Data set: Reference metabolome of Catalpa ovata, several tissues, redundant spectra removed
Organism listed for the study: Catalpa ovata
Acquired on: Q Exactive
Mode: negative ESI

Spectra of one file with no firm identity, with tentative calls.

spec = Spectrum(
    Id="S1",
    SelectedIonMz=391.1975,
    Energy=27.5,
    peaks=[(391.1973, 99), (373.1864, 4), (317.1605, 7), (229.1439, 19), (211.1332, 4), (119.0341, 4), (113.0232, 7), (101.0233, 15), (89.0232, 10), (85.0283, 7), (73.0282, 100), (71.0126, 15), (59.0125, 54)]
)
Formula candidates: C19H27N4O5- 0.08. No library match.

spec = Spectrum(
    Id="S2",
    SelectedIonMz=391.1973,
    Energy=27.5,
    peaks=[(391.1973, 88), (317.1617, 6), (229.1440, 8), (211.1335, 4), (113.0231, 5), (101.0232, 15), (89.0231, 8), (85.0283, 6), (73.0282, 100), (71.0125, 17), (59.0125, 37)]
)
Formula candidates: C19H27N4O5- 0.39. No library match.

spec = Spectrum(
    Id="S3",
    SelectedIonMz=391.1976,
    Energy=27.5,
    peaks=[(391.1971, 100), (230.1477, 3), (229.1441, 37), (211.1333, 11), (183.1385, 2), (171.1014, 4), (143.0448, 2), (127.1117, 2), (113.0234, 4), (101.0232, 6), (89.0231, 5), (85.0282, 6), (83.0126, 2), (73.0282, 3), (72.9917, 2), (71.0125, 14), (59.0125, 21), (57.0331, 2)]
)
Ion C18H31O9-, likely [M-H]- of C18H32O9; structure open.

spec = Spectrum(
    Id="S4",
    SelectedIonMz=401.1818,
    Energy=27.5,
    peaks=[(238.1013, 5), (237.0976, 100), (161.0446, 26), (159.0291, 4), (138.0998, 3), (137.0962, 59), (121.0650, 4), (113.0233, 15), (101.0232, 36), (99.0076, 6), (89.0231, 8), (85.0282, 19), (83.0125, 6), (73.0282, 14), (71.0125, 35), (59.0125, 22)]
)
Ion C19H29O9-, likely [M-H]- of C19H30O9; structure open.

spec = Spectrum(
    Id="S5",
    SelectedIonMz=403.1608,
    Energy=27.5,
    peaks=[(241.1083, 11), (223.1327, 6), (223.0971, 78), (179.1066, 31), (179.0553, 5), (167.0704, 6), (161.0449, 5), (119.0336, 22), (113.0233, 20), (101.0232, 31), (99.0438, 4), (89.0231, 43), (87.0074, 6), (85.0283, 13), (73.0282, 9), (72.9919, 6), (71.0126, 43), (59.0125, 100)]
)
Mass differences fit C6H10O5 to 241.1083, C6H12O6 to 223.0971. No formula scored well. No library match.

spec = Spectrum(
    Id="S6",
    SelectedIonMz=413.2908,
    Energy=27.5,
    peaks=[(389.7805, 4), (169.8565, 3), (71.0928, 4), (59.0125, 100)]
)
Ion C23H41O6-, likely [M-H]- of C23H42O6; structure open.

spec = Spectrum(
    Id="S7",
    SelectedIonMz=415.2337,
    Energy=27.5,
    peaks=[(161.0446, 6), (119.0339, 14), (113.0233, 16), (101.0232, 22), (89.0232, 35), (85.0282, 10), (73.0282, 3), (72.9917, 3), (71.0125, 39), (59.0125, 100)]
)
Ion formula probably C21H35O8-. The call may need more than this one scan.

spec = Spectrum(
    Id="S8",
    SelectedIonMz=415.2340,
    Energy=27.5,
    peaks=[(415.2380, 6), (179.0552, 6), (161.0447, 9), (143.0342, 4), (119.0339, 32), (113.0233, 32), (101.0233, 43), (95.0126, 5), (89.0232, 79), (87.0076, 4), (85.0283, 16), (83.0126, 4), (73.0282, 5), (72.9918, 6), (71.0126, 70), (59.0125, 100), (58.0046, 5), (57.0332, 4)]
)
Formula candidates: C22H31N4O4- 0.25. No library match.

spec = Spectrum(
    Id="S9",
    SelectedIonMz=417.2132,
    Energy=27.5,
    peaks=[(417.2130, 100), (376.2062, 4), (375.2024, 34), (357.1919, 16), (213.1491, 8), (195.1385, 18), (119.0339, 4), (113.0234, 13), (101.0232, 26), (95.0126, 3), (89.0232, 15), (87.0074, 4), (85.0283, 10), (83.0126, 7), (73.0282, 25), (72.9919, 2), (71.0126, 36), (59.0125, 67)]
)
Mass differences fit C2H2O to 375.2024, C2H4O2 to 357.1919. No formula scored well. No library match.

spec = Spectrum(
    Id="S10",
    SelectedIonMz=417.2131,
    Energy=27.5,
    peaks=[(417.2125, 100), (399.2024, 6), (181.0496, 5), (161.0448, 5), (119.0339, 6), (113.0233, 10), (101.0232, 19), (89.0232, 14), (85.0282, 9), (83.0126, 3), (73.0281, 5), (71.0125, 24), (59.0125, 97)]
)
Formula candidates: C21H29N4O5- 0.13. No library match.

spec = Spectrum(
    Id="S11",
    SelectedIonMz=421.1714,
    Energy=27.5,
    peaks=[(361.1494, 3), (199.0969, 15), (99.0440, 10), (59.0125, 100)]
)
Ion formula probably C18H29O11-. The call may need more than this one scan.

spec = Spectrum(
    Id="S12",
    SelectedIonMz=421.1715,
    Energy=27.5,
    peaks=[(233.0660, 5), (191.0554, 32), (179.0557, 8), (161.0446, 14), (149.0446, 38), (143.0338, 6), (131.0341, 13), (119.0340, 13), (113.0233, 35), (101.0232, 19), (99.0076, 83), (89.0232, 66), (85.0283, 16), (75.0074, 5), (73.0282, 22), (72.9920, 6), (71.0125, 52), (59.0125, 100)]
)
Ion formula probably C18H29O11-. The call may need more than this one scan.

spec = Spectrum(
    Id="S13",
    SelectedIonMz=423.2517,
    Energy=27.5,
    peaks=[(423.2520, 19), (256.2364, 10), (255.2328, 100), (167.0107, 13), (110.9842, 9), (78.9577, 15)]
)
Formula candidates: C20H40O7P- 0.16. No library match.

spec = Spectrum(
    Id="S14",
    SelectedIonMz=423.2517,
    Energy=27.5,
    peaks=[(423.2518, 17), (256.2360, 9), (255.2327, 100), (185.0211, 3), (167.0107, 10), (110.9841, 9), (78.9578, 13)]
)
Formula candidates: C20H40O7P- 0.16. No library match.

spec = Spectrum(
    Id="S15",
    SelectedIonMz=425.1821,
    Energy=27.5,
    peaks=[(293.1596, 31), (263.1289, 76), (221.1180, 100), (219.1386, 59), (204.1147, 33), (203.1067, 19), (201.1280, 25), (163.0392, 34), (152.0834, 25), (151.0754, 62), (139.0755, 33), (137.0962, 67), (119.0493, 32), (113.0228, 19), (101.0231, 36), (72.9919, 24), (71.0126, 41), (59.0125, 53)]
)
Mass differences fit C6H10O5 to 263.1289. Low-mass fragments fit 152.0834 C7H10N3O-. Formula candidates: C22H25N4O5- 0.38. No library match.

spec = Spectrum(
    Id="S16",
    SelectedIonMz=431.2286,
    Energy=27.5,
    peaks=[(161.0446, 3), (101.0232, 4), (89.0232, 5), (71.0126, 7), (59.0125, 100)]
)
Formula candidates: C22H31N4O5- 0.09. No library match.

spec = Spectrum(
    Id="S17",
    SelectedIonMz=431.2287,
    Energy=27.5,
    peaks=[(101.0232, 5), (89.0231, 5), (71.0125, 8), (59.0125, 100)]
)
Formula candidates: C22H31N4O5- 0.14. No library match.

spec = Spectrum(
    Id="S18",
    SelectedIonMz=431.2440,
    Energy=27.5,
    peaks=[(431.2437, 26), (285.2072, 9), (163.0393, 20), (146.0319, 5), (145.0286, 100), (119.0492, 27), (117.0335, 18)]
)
No formula scored well. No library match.

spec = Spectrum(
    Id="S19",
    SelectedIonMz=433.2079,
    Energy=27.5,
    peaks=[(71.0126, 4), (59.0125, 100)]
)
The ion is C20H33O10-.

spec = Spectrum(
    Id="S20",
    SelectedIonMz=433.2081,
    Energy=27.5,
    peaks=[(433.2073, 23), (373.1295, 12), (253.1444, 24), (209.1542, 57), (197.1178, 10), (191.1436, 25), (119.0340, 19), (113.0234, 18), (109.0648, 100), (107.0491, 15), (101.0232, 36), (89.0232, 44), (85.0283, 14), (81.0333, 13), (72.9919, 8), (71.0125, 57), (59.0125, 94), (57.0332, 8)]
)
Ion formula probably C20H33O10-.

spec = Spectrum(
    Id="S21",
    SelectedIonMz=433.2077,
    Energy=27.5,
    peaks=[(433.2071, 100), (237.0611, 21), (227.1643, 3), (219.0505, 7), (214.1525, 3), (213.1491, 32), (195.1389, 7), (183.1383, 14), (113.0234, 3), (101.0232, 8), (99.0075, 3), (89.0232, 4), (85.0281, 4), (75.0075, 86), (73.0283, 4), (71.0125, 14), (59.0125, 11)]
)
Ion formula probably C20H33O10-. The call may need more than this one scan.

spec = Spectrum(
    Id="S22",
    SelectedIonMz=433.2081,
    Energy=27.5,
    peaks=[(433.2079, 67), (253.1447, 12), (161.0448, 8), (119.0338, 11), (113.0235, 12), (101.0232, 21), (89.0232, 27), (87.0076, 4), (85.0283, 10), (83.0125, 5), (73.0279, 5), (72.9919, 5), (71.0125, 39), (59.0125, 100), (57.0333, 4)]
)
Mass differences fit C6H12O6 to 253.1447. Formula candidates: C21H29N4O6- 0.27. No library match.

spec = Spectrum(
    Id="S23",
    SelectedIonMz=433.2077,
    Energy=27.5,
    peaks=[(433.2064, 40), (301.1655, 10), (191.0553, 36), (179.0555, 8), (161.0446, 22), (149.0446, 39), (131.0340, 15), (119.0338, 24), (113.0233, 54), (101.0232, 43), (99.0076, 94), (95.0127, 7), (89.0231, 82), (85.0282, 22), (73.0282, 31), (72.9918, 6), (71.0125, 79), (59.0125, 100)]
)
Ion formula probably C20H33O10-. The call may need more than this one scan.

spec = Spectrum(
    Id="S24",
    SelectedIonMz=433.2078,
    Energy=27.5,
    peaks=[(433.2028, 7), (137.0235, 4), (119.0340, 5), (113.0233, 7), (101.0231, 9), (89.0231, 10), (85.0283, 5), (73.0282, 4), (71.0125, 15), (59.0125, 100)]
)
Ion formula probably C20H33O10-. The call may need more than this one scan.

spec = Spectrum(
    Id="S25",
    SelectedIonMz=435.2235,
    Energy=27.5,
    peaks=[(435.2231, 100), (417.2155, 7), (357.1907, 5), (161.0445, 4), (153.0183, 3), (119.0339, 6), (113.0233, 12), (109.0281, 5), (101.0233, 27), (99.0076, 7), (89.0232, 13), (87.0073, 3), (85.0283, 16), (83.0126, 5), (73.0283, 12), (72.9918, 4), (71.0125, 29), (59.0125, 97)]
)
Formula candidates: C21H31N4O6- 0.13. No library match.
